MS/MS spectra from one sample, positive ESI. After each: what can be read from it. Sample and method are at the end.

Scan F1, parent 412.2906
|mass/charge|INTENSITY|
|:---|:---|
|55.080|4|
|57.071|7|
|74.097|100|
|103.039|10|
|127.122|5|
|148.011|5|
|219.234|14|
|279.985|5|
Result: By mass alone: 103.039 C4H7O3+, 74.097 C4H12N+. Ranked ion formulas (unconfirmed): C19H42NO8+, score 0.45. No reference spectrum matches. RT = 319 s

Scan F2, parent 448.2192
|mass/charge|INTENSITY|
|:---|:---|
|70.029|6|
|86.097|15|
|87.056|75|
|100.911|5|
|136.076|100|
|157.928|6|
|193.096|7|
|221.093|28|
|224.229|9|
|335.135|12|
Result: By mass alone: 136.076 C8H10NO+, 87.056 C3H7N2O+, 86.097 C5H12N+, 70.029 C3H4NO+. Ranked ion formulas (unconfirmed): C21H30N5O6+, score 0.32. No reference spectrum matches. RT = 320 s

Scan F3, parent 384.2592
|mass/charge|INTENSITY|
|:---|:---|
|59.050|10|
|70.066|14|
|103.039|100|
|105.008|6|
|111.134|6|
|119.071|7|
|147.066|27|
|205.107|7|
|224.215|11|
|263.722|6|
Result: Ranked ion formulas (unconfirmed): C17H38NO8+, score 0.58. If C17H38NO8+: assigned ions: 205.107 C9H17O5+, 147.066 C6H11O4+, 119.071 C5H11O3+, 103.039 C4H7O3+, 59.050 C3H7O+. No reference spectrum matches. RT = 320 s

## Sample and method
Source: Desmonostoc sp. PCC 7906
Acquired on: Q Exactive HF
This injection: material: culture supernatant (SPE); method: C18 reverse phase, positive ESI, Q Exactive HF; extract: solid-phase extraction of supernatant
Project: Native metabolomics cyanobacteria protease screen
